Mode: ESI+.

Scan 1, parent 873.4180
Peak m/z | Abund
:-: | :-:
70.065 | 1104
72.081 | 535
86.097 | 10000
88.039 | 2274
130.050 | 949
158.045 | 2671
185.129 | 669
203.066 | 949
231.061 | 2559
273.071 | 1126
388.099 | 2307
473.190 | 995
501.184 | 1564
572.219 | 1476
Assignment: Small ions: 158.045 C6H8NO4+, 130.050 C5H8NO3+, 88.039 C3H6NO2+, 86.097 C5H12N+, 72.081 C4H10N+, 70.065 C4H8N+. No formula scored well. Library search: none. RT = 219 s

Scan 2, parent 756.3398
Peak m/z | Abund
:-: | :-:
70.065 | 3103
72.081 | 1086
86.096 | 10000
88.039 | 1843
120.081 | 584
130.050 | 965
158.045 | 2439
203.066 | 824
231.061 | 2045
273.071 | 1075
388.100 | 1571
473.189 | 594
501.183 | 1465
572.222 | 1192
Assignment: Small ions: 158.045 C6H8NO4+, 130.050 C5H8NO3+, 120.081 C8H10N+, 88.039 C3H6NO2+, 86.096 C5H12N+, 72.081 C4H10N+, 70.065 C4H8N+. No formula scored well. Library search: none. RT = 220 s

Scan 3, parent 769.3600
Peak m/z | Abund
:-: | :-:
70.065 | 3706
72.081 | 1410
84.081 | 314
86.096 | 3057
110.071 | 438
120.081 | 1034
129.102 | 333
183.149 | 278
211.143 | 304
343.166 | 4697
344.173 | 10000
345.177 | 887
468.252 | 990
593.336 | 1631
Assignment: Small ions: 120.081 C8H10N+, 86.096 C5H12N+, 72.081 C4H10N+, 70.065 C4H8N+. No formula scored well. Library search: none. RT = 220 s

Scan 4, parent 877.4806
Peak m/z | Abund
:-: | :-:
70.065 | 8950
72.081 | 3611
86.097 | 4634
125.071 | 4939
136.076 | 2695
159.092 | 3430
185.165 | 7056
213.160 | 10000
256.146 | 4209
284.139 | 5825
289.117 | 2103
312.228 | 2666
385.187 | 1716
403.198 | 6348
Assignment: Likely Spinorphin, CC(C)CC(N)C(=O)NC(C(=O)NC(C(=O)NC(Cc1ccc(O)cc1)C(=O)N1CCCC1C(=O)NC(Cc1c[nH]c2ccccc12)C(=O)NC(C(=O)O)C(C)O)C(C)C)C(C)C or a close isomer (C45H64N8O10, [M+H]+). Likely class: Polypeptides. Estimated probability 0.72. RT = 221 s.
Possible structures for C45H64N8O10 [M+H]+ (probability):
  Spinorphin, CC(C)CC(N)C(=O)NC(C(=O)NC(C(=O)NC(Cc1ccc(O)cc1)C(=O)N1CCCC1C(=O)NC(Cc1c[nH]c2ccccc12)C(=O)NC(C(=O)O)C(C)O)C(C)C)C(C)C: 72%
  none of these: 28%
Peaks:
  m/z 312.228 C16H30N3O3+
  m/z 289.117 C15H17N2O4+
  m/z 284.139 C16H18N3O2+
  m/z 256.146 C17H20O2+•
  m/z 213.160 C11H21N2O2+
  m/z 185.165 C10H21N2O+
  m/z 159.092 C10H11N2+
  m/z 136.076 C8H10NO+
  m/z 125.071 C6H9N2O+
  m/z 86.097 C5H12N+
  m/z 72.081 C4H10N+
  m/z 70.065 C4H8N+

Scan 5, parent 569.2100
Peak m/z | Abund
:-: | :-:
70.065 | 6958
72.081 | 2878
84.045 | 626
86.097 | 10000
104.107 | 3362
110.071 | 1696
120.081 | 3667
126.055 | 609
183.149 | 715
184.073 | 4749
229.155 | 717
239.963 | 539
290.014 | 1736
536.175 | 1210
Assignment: Small ions: 126.055 C6H8NO2+, 120.081 C8H10N+, 110.071 C5H8N3+, 104.107 C5H14NO+, 86.097 C5H12N+, 84.045 C4H6NO+, 72.081 C4H10N+, 70.065 C4H8N+. Formula candidates: C24H33N4O12+ (score 0.09, explains 97%). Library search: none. RT = 221 s

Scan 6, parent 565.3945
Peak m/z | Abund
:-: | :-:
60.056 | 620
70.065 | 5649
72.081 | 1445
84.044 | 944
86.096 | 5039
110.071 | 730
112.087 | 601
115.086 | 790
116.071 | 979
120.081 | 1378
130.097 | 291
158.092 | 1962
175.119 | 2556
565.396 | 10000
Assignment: [M+H]+ of C30H52N4O6; a weak lead is Arg-CA, CC(CCC(=O)NC(CCCNC(=N)N)C(=O)O)C1CCC2C3C(O)CC4CC(O)CCC4(C)C3CC(O)C12C or something close to it. Likely class: Steroids and steroid derivatives. Estimated probability 0.64. RT = 221 s.
Peaks:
  m/z 565.396 precursor
  m/z 175.119 C6H15N4O2+
  m/z 158.092 C6H12N3O2+
  m/z 130.097 C5H12N3O+
  m/z 120.081 C8H10N+
  m/z 116.071 C5H10NO2+
  m/z 115.086 C5H11N2O+
  m/z 112.087 C5H10N3+
  m/z 110.071 C5H8N3+
  m/z 86.096 C5H12N+
  m/z 84.044 C4H6NO+
  m/z 72.081 C4H10N+
  m/z 70.065 C4H8N+

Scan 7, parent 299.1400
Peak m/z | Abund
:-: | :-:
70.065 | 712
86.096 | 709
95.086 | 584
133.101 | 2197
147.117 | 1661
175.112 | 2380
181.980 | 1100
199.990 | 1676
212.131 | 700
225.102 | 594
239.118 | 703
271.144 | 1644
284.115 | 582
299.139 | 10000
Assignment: Small ions: 147.117 C11H15+, 133.101 C10H13+, 95.086 C7H11+, 86.096 C5H12N+, 70.065 C4H8N+. No formula scored well. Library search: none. RT = 221 s

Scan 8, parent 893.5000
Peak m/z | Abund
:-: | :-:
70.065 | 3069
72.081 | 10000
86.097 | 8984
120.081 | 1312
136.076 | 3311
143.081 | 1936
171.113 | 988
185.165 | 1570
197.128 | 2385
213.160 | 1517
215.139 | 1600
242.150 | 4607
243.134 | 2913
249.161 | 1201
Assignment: Small ions: 171.113 C8H15N2O2+, 143.081 C6H11N2O2+, 136.076 C8H10NO+, 120.081 C8H10N+, 86.097 C5H12N+, 72.081 C4H10N+, 70.065 C4H8N+. No formula scored well. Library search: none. RT = 222 s

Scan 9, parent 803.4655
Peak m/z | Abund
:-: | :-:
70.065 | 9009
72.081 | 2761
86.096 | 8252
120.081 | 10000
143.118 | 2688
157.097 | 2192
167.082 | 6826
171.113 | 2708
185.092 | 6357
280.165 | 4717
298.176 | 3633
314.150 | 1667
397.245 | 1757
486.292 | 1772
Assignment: Best ion formula, uncertain: C39H63N8O10+. Estimated probability 0.59. RT = 222 s.
Peaks:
  m/z 486.292 C22H40N5O7+
  m/z 314.150 C17H20N3O3+
  m/z 298.176 C14H24N3O4+
  m/z 280.165 C14H22N3O3+
  m/z 185.092 C8H13N2O3+
  m/z 171.113 C8H15N2O2+
  m/z 167.082 C8H11N2O2+
  m/z 157.097 C7H13N2O2+
  m/z 143.118 C7H15N2O+
  m/z 120.081 C8H10N+
  m/z 86.096 C5H12N+
  m/z 72.081 C4H10N+
  m/z 70.065 C4H8N+

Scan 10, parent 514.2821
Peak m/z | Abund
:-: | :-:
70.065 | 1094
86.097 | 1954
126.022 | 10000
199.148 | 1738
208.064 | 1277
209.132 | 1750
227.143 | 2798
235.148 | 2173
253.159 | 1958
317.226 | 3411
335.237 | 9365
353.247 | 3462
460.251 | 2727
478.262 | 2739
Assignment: [M+H]+ of C26H43NO7S; best candidate, uncertain: 7-oxo-taurodeoxycholate, CC(CCC(=O)NCCS(=O)(=O)O)C1CCC2C3C(=O)CC4CC(O)CCC4(C)C3CC(O)C12C. Likely class: Steroids and steroid derivatives. Estimated probability 0.55. RT = 223 s.
Possible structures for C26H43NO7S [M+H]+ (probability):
  7-oxo-taurodeoxycholate, CC(CCC(=O)NCCS(=O)(=O)O)C1CCC2C3C(=O)CC4CC(O)CCC4(C)C3CC(O)C12C: 55%
  none of these: 45%
Peaks:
  m/z 478.262 C26H40NO5S+
  m/z 460.251 C26H38NO4S+
  m/z 353.247 C24H33O2+
  m/z 335.237 C24H31O+
  m/z 317.226 C24H29+
  m/z 253.159 C18H21O+
  m/z 235.148 C18H19+
  m/z 227.143 C16H19O+
  m/z 209.132 C16H17+
  m/z 208.064 C7H14NO4S+
  m/z 199.148 C15H19+
  m/z 126.022 C2H8NO3S+
  m/z 86.097 C5H12N+
  m/z 70.065 C4H8N+

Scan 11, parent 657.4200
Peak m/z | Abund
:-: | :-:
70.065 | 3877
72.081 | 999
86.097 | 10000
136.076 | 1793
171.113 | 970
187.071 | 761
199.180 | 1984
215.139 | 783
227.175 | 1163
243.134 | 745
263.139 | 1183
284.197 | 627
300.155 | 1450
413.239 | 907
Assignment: Small ions: 171.113 C8H15N2O2+, 136.076 C8H10NO+, 86.097 C5H12N+, 72.081 C4H10N+, 70.065 C4H8N+. No formula scored well. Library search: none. RT = 224 s

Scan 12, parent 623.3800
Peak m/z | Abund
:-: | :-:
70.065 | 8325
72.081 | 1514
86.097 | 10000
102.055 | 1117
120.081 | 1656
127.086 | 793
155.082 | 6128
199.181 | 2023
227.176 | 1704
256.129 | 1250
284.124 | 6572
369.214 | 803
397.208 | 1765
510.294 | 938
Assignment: Small ions: 155.082 C7H11N2O2+, 127.086 C6H11N2O+, 120.081 C8H10N+, 102.055 C4H8NO2+, 86.097 C5H12N+, 72.081 C4H10N+, 70.065 C4H8N+. Formula candidates: C35H51N4O6+ (score 0.11, explains 96%). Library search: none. RT = 224 s

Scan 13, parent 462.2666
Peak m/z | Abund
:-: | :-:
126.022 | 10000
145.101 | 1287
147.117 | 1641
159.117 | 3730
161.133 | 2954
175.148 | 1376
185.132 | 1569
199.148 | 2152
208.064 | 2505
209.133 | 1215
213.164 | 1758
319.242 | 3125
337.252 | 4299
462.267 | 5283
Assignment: Best ion formula, uncertain: C26H40NO4S+. Estimated probability 0.64. RT = 224 s.
Peaks:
  m/z 462.267 precursor
  m/z 337.252 C24H33O+
  m/z 319.242 C24H31+
  m/z 213.164 C16H21+
  m/z 209.133 C16H17+
  m/z 208.064 C7H14NO4S+
  m/z 199.148 C15H19+
  m/z 185.132 C14H17+
  m/z 175.148 C13H19+
  m/z 161.133 C12H17+
  m/z 159.117 C12H15+
  m/z 147.117 C11H15+
  m/z 145.101 C11H13+
  m/z 126.022 C2H8NO3S+

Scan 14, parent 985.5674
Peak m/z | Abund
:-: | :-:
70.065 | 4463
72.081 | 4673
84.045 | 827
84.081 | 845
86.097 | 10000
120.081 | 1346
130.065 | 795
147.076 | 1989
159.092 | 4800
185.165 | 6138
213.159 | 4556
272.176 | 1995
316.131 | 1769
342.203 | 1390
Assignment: Small ions: 159.092 C10H11N2+, 147.076 C5H11N2O3+, 130.065 C9H8N+, 120.081 C8H10N+, 86.097 C5H12N+, 84.081 C5H10N+, 84.045 C4H6NO+, 72.081 C4H10N+, 70.065 C4H8N+. No formula scored well. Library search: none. RT = 225 s

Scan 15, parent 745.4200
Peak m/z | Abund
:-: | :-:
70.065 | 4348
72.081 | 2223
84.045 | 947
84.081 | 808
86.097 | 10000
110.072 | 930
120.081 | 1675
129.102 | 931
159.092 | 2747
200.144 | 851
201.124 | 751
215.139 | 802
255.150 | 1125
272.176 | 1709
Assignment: Best ion formula, uncertain: C36H57N8O9+. A better scan would help confirm this. Estimated probability 0.53. RT = 226 s.
Peaks:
  m/z 272.176 C16H22N3O+
  m/z 255.150 C16H19N2O+
  m/z 215.139 C10H19N2O3+
  m/z 201.124 C9H17N2O3+
  m/z 200.144 C14H18N+
  m/z 159.092 C10H11N2+
  m/z 120.081 C8H10N+
  m/z 110.072 C5H8N3+
  m/z 86.097 C5H12N+
  m/z 84.081 C5H10N+
  m/z 84.045 C4H6NO+
  m/z 72.081 C4H10N+
  m/z 70.065 C4H8N+

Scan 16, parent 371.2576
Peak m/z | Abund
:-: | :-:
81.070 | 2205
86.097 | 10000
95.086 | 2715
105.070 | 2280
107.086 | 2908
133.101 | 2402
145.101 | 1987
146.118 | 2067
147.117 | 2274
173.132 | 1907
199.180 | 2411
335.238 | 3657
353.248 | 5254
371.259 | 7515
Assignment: Losses from the precursor: H2O to 353.248. Small ions: 173.132 C13H17+, 147.117 C11H15+, 146.118 C7H16NO2+, 145.101 C11H13+, 133.101 C10H13+, 107.086 C8H11+, 105.070 C8H9+, 95.086 C7H11+, 86.097 C5H12N+, 81.070 C6H9+. No formula scored well. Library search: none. RT = 226 s

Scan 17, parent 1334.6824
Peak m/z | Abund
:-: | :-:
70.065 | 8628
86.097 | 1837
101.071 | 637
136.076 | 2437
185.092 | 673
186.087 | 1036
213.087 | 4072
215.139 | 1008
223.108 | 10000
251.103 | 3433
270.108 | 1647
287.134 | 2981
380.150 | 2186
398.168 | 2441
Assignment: Small ions: 136.076 C8H10NO+, 101.071 C4H9N2O+, 86.097 C5H12N+, 70.065 C4H8N+. No formula scored well. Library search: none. RT = 227 s

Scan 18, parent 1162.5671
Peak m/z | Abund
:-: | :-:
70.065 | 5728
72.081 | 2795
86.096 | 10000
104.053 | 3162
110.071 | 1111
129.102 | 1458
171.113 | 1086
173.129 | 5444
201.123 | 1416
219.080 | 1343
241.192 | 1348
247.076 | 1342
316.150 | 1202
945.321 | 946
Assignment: Small ions: 173.129 C8H17N2O2+, 171.113 C8H15N2O2+, 110.071 C5H8N3+, 86.096 C5H12N+, 72.081 C4H10N+, 70.065 C4H8N+. No formula scored well. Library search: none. RT = 227 s

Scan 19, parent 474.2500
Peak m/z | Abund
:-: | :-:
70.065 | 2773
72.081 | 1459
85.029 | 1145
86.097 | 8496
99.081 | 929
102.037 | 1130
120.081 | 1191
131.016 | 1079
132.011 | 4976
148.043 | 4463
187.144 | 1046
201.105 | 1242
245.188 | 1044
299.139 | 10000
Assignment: Best ion formula, uncertain: C23H40NO7S+. A better scan would help confirm this. Estimated probability 0.82. RT = 227 s.
Peaks:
  m/z 148.043 C5H10NO2S+
  m/z 132.011 C4H6NO2S+
  m/z 131.016 C5H7O2S+
  m/z 120.081 C8H10N+
  m/z 102.037 C4H8NS+
  m/z 99.081 C6H11O+
  m/z 86.097 C5H12N+
  m/z 85.029 C4H5O2+
  m/z 72.081 C4H10N+
  m/z 70.065 C4H8N+

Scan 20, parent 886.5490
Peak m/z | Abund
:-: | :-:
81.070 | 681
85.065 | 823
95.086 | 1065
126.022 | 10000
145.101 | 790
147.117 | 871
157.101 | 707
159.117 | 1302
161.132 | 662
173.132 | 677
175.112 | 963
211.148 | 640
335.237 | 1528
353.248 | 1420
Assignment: Small ions: 173.132 C13H17+, 161.132 C12H17+, 159.117 C12H15+, 157.101 C12H13+, 147.117 C11H15+, 145.101 C11H13+, 95.086 C7H11+, 85.065 C5H9O+, 81.070 C6H9+. No formula scored well. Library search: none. RT = 227 s

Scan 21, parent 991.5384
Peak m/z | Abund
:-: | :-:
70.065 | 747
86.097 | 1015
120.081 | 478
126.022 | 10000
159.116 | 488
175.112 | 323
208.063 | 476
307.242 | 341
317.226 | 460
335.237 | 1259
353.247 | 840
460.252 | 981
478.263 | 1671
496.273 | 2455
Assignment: Best ion formula, uncertain: C52H83N2O12S2+. Estimated probability 0.71. RT = 228 s.
Peaks:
  m/z 496.273 C26H42NO6S+
  m/z 460.252 C26H38NO4S+
  m/z 159.116 C12H15+
  m/z 126.022 C2H8NO3S+
  m/z 120.081 C8H10N+
  m/z 86.097 C5H12N+
  m/z 70.065 C4H8N+

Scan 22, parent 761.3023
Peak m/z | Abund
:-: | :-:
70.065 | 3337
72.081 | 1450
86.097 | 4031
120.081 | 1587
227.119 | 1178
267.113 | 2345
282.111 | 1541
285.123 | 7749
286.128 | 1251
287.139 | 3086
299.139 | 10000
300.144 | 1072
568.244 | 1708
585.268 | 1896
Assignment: [M+H]+ of C39H44N4O12; a weak lead is C=CC1=C(C)C(=CC2=NC(Cc3[nH]c(C=C4NC(=O)C(C)=C4C=C)c(C)c3CCC(=O)OC3OC(C(=O)O)C(O)C(O)C3O)C(CCC(=O)O)=C2C)NC1=O or something close to it. Estimated probability 0.50. RT = 229 s.
Possible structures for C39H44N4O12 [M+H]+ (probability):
  C=CC1=C(C)C(=CC2=NC(Cc3[nH]c(C=C4NC(=O)C(C)=C4C=C)c(C)c3CCC(=O)OC3OC(C(=O)O)C(O)C(O)C3O)C(CCC(=O)O)=C2C)NC1=O: 24%
  Bilirubin glucuronide, C=CC1=C(C)C(=Cc2[nH]c(Cc3[nH]c(C=C4NC(=O)C(C)=C4C=C)c(C)c3CCC(=O)O)c(CCC(=O)OC3OC(C(=O)O)C(O)C(O)C3O)c2C)NC1=O: 21%
  C=CC1=C(C)C(=Cc2[nH]c(Cc3[nH]c(C=C4NC(=O)C(C)=C4C=C)c(C)c3CCC(=O)OC3C(O)C(O)OC(C(=O)O)C3O)c(CCC(=O)O)c2C)NC1=O: 4%
  C=CC1=C(C)C(=Cc2[nH]c(Cc3[nH]c(C=C4NC(=O)C(C)=C4C=C)c(C)c3CCC(=O)O)c(CCC(=O)OC3C(O)C(O)OC(C(=O)O)C3O)c2C)NC1=O: 4%
  none of these: 47%
Peaks:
  m/z 568.244 C33H34N3O6+
  m/z 299.139 C17H19N2O3+
  m/z 287.139 C16H19N2O3+
  m/z 285.123 C16H17N2O3+
  m/z 267.113 C16H15N2O2+
  m/z 120.081 C8H10N+
  m/z 86.097 C5H12N+
  m/z 72.081 C4H10N+
  m/z 70.065 C4H8N+

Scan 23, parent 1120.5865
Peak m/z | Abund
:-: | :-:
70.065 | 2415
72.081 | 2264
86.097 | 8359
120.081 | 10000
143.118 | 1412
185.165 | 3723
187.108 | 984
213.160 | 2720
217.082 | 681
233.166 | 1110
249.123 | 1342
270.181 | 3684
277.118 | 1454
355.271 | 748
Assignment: Small ions: 143.118 C7H15N2O+, 120.081 C8H10N+, 86.097 C5H12N+, 72.081 C4H10N+, 70.065 C4H8N+. No formula scored well. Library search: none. RT = 229 s

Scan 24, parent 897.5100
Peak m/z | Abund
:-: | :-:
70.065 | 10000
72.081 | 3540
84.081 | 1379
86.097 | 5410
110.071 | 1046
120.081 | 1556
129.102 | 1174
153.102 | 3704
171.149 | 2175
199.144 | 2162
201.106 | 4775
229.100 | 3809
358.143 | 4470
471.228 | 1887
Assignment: Small ions: 153.102 C8H13N2O+, 120.081 C8H10N+, 110.071 C5H8N3+, 86.097 C5H12N+, 84.081 C5H10N+, 72.081 C4H10N+, 70.065 C4H8N+. No formula scored well. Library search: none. RT = 230 s

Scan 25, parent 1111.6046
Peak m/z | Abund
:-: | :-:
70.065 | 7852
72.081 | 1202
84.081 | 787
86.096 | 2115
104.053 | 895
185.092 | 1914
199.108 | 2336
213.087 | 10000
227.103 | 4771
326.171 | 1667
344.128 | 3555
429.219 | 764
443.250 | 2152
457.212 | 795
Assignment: Best ion formula, uncertain: C52H84N10NaO15+. This ion alone may not settle the call. Estimated probability 0.57. RT = 230 s.
Peaks:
  m/z 227.103 C10H15N2O4+
  m/z 213.087 C9H13N2O4+
  m/z 199.108 C9H15N2O3+
  m/z 185.092 C8H13N2O3+
  m/z 86.096 C5H12N+
  m/z 84.081 C5H10N+
  m/z 72.081 C4H10N+
  m/z 70.065 C4H8N+

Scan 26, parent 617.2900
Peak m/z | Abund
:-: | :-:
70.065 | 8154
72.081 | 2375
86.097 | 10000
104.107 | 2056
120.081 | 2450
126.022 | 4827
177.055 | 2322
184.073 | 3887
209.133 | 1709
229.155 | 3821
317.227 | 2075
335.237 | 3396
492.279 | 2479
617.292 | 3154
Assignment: Small ions: 120.081 C8H10N+, 104.107 C5H14NO+, 86.097 C5H12N+, 72.081 C4H10N+, 70.065 C4H8N+. No formula scored well. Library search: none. RT = 230 s

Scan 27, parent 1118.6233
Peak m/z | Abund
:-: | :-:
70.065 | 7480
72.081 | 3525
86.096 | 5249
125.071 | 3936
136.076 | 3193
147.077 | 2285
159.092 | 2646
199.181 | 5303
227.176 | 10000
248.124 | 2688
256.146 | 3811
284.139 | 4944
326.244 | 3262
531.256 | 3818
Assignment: Best ion formula, uncertain: C56H84N11O13+. Likely class: Polypeptides. Estimated probability 0.77. RT = 231 s.
Peaks:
  m/z 326.244 C17H32N3O3+
  m/z 284.139 C16H18N3O2+
  m/z 256.146 C17H20O2+•
  m/z 248.124 C9H18N3O5+
  m/z 227.176 C12H23N2O2+
  m/z 199.181 C11H23N2O+
  m/z 159.092 C10H11N2+
  m/z 147.077 C5H11N2O3+
  m/z 136.076 C8H10NO+
  m/z 125.071 C6H9N2O+
  m/z 86.096 C5H12N+
  m/z 72.081 C4H10N+
  m/z 70.065 C4H8N+

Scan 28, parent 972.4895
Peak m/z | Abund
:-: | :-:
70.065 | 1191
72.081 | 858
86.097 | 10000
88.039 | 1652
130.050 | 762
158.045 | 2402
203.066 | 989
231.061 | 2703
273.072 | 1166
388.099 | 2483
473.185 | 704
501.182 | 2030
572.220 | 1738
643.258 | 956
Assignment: Small ions: 158.045 C6H8NO4+, 130.050 C5H8NO3+, 88.039 C3H6NO2+, 86.097 C5H12N+, 72.081 C4H10N+, 70.065 C4H8N+. No formula scored well. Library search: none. RT = 231 s

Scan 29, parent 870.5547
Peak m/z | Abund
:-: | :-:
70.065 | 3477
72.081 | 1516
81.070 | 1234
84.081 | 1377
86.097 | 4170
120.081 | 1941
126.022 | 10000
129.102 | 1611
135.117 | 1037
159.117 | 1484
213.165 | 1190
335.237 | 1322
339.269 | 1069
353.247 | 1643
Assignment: Small ions: 159.117 C12H15+, 135.117 C10H15+, 120.081 C8H10N+, 86.097 C5H12N+, 84.081 C5H10N+, 81.070 C6H9+, 72.081 C4H10N+, 70.065 C4H8N+. No formula scored well. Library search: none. RT = 231 s

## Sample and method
Sample origin: Mus musculus
Instrument: Q Exactive
Extract: methanol-water (1:1)
Method: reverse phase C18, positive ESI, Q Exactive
Material: jejunum
Project: ABX 3D Mouse Plates 1-16
Repository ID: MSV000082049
